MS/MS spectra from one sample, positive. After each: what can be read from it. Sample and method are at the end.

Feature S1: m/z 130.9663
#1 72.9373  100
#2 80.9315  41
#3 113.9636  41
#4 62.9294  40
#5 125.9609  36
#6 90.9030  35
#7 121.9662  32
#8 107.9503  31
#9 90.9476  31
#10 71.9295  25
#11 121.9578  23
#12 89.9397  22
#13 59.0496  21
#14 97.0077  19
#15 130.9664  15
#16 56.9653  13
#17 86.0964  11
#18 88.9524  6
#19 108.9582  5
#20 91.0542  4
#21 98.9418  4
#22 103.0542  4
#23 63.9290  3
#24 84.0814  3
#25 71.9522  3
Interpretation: Likely inorganic or metal-containing ion. (p = 0.80). Eluted at 181 s.

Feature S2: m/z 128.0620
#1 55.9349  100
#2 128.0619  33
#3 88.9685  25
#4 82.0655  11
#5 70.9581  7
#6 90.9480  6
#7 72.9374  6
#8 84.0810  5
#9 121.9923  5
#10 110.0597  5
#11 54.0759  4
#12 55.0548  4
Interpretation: Likely inorganic or metal-containing ion. A better scan would help confirm this. (p = 0.78). Eluted at 179 s.

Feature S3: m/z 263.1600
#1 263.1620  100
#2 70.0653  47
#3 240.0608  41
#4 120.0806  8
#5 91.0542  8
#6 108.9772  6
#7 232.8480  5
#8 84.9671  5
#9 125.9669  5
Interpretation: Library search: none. Formula: undetermined. Small ions: 70.0653 C4H8N+. Eluted at 178 s.

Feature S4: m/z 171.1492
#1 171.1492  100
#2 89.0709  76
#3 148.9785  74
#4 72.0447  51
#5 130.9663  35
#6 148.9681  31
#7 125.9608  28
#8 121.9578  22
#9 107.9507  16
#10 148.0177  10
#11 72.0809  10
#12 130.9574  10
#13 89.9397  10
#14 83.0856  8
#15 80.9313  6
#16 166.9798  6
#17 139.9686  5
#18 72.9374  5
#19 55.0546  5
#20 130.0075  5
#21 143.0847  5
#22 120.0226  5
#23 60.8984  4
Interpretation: C9H19N2O+; most likely C9H18N2O as [M+H]+. No structure assigned. Eluted at 181 s.

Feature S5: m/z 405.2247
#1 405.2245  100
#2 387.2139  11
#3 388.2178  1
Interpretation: C21H34NaO6+; most likely C21H34O6 as [M+Na]+. No structure assigned. (p = 0.98). Eluted at 180 s.
Peak assignments: 405.2245 = precursor; 387.2139 = C21H32NaO5+
Structure candidates for C21H34O6 [M+Na]+, most likely first: Sarcostin, CC(O)C1(O)CCC2(O)C3(O)CC=C4CC(O)CCC4(C)C3CC(O)C12C (0.16); CC(O)C1(O)CCC2(O)C3CC=C4CC(O)CCC4(C)C3C(O)C2(O)C1C (0.03); not listed (0.81)

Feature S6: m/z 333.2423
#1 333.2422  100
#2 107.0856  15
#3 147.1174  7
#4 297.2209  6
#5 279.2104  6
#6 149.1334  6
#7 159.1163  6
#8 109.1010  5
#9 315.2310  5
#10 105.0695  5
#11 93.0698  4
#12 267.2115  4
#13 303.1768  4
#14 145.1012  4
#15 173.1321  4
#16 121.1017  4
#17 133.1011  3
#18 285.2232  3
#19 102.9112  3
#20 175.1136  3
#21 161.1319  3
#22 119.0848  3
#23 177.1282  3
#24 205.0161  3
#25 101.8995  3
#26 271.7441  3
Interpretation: C21H33O3+; most likely C21H32O3 as [M+H]+. No structure assigned. Likely class: Steroids and steroid derivatives. (p = 0.85). Eluted at 175 s.
Peak assignments: 333.2422 = precursor; 315.2310 = C21H31O2+; 297.2209 = C21H29O+; 279.2104 = C21H27+; 177.1282 = C12H17O+; 173.1321 = C13H17+; 161.1319 = C12H17+; 159.1163 = C12H15+; 147.1174 = C11H15+; 145.1012 = C11H13+; 133.1011 = C10H13+; 121.1017 = C9H13+; 119.0848 = C9H11+; 109.1010 = C8H13+; 107.0856 = C8H11+; 105.0695 = C8H9+; 93.0698 = C7H9+
Structure candidates for C21H32O3 [M+H]+, most likely first: Alfaxalone, CC(=O)C1CCC2C3CCC4CC(O)CCC4(C)C3C(=O)CC12C (0.48); CC1CCC2C(C1)C(=O)CC1C2CCC2(C)C(C(=O)CO)CCC12 (0.12); 5beta-dihydrodeoxycorticosterone, CC12CCC(=O)CC1CCC1C2CCC2(C)C(C(=O)CO)CCC12 (0.08); CC12CCCCC1=CC(=O)C1C2CCC2(C)C(C(O)CO)CCC12 (0.04); not listed (0.28)

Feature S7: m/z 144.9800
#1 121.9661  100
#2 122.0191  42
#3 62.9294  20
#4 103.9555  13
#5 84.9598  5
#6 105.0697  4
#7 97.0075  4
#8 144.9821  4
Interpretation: Likely inorganic or metal-containing ion. (p = 0.80). Eluted at 178 s.

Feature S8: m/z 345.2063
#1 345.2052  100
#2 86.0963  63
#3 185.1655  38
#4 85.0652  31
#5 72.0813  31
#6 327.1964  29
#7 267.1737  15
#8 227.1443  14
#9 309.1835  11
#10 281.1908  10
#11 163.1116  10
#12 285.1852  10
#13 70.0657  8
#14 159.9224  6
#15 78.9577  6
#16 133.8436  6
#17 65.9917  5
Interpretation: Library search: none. Formula: undetermined. Mass differences fit H2O to 327.1964, C2H4O2 to 285.1852, CH2O2 + H2O to 281.1908. Small ions: 163.1116 C11H15O+, 86.0963 C5H12N+, 85.0652 C5H9O+, 72.0813 C4H10N+, 70.0657 C4H8N+. Eluted at 173 s.

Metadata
Organism: Rattus
Acquired on: Q Exactive
Preparation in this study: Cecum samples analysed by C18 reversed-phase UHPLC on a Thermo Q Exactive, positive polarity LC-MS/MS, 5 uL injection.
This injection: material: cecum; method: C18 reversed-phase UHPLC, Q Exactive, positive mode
Study: SEED - Rat Cecum
Tags: SEED, CMI, rat, cecum
